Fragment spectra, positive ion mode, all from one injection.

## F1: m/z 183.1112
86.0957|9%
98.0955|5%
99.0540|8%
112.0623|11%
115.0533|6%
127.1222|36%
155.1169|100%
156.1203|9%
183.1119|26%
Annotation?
C9H15N2O2+; most likely C9H14N2O2 as [M+H]+. No structure assigned. tR 3.4 min.
Possible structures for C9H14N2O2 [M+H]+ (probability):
- Cyclo(dehydroala-Leu), C=C1NC(=O)C(CC(C)C)NC1=O: 0.25
- Brevibactin B, CC=C1NC(=O)C(C(C)C)NC1=O: 0.04
- not listed: 0.71
Peak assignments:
- 86.0957 = C5H12N+ loss of C4H3NO2
- 98.0955 = C6H12N+ loss of C3H3NO2
- 99.0540 = C4H7N2O+ loss of C5H8O
- 127.1222 = C7H15N2+ loss of C2O2
- 155.1169 = C8H15N2O+ loss of CO
- 183.1119 = C9H15N2O2+ (precursor)

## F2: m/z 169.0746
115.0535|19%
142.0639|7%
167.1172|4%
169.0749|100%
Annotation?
Tentatively Norharman, c1ccc2c(c1)[nH]c1cnccc12 (C11H8N2, [M+H]+). Likely class: Indoles and derivatives. tR 3.5 min.
Possible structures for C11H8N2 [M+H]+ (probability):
- Norharman, c1ccc2c(c1)[nH]c1cnccc12: 0.55
- 5-Carboline, c1ccc2c(c1)[nH]c1ccncc12: 0.04
- not listed: 0.41
Peak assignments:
- 115.0535 = C9H7+ loss of C2H2N2
- 142.0639 = C10H8N+ loss of HCN
- 169.0749 = C11H9N2+ (precursor)

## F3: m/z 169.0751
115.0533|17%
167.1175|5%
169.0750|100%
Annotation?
[M+H]+ of C11H8N2; a weak lead is Norharman, c1ccc2c(c1)[nH]c1cnccc12 or something close to it. tR 3.5 min.
Possible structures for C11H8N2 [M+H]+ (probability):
- Norharman, c1ccc2c(c1)[nH]c1cnccc12: 0.39
- 5-Carboline, c1ccc2c(c1)[nH]c1ccncc12: 0.05
- Carboline, c1ccc2c(c1)[nH]c1ncccc12: 0.04
- not listed: 0.52
Peak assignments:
- 115.0533 = C9H7+ loss of C2H2N2
- 169.0750 = C11H9N2+ (precursor)

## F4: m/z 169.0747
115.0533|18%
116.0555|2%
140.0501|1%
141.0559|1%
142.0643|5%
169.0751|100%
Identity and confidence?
Likely 5-Carboline, c1ccc2c(c1)[nH]c1ccncc12 or a close isomer (C11H8N2, [M+H]+). Likely class: Indoles and derivatives. tR 3.7 min.
Possible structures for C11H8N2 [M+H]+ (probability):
- Norharman, c1ccc2c(c1)[nH]c1cnccc12: 0.30
- 5-Carboline, c1ccc2c(c1)[nH]c1ccncc12: 0.05
- not listed: 0.65
Peak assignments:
- 115.0533 = C9H7+ loss of C2H2N2
- 140.0501 = C10H6N+ loss of CH3N
- 142.0643 = C10H8N+ loss of HCN
- 169.0751 = C11H9N2+ (precursor)

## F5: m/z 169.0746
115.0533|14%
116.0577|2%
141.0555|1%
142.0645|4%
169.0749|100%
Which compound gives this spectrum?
Tentatively Norharman, c1ccc2c(c1)[nH]c1cnccc12 (C11H8N2, [M+H]+). tR 3.8 min.
Possible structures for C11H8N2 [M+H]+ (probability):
- Norharman, c1ccc2c(c1)[nH]c1cnccc12: 0.53
- 5-Carboline, c1ccc2c(c1)[nH]c1ccncc12: 0.04
- not listed: 0.43
Peak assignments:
- 115.0533 = C9H7+ loss of C2H2N2
- 142.0645 = C10H8N+ loss of HCN
- 169.0749 = C11H9N2+ (precursor)

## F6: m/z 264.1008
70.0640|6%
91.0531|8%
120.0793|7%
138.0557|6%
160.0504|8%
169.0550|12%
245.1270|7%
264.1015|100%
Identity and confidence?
Best ion formula, uncertain: C17H14NO2+. A better scan would help confirm this. tR 4.2 min.

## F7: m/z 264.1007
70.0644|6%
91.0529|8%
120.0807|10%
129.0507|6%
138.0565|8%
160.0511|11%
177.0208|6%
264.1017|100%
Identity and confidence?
Best ion formula, uncertain: C17H14NO2+. A better scan would help confirm this. tR 4.2 min.

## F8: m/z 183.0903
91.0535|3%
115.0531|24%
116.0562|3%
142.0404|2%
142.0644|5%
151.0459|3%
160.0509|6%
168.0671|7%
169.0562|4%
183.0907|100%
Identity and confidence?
Likely Harman, Cc1nccc2c1[nH]c1ccccc12 (C12H10N2, [M+H]+). Likely class: Harmala alkaloids. tR 4.2 min.
Possible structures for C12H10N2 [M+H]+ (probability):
- Harman, Cc1nccc2c1[nH]c1ccccc12: 0.89
- not listed: 0.11
Peak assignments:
- 91.0535 = C7H7+ loss of C5H4N2
- 115.0531 = C9H7+ loss of C3H4N2
- 142.0644 = C10H8N+ loss of C2H3N
- 183.0907 = C12H11N2+ (precursor)

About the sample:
Organism: Burkholderia
Mass spectrometer: impact
Preparation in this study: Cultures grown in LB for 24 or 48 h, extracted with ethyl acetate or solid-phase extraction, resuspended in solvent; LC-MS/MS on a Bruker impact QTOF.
Strain: Burkholderia cenocepacia J2315
Time: 48 h
Extract: ethyl acetate
Medium: LB
Project: Burkholderia trimethoprim LB
Tags: Burkholderia, Trimethoprim
Accession: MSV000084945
